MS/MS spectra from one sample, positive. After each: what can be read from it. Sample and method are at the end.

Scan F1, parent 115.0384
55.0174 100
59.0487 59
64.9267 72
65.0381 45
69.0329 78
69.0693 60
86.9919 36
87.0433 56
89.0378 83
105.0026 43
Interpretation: Neutral losses: CO to 87.0433, CH2O2 to 69.0329, C2H4O2 to 55.0174. Fragments with one fitting formula: 87.0433 C4H7O2+, 69.0329 C4H5O+, 65.0381 C5H5+, 59.0487 C3H7O+, 55.0174 C3H3O+. Formula: undetermined. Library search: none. Retention time: 8 s.

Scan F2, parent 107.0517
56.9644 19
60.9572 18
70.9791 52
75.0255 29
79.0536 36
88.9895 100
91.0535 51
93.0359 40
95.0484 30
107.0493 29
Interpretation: Best ion formula, uncertain: C4H11OS+. This spectrum alone may not be enough to confirm it. Some main peaks are unassigned, so the spectrum may be mixed. Retention time: 48 s.

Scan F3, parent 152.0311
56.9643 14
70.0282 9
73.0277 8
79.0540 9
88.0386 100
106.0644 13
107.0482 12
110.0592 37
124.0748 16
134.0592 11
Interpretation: Composition C5H7NNaO3+; not identified further. This ion alone may not settle the call. Retention time: 62 s.

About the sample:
Source: Homo sapiens
Acquired on: Orbitrap Fusion Lumos
Preparation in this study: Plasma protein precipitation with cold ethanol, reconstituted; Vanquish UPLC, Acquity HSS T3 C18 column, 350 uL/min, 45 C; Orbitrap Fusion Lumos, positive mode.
Material: plasma (NIST RM 8231 suite)
Extract: cold ethanol protein precipitation
Method: C18 HSS T3, positive mode
Group: suite 2 material B
Data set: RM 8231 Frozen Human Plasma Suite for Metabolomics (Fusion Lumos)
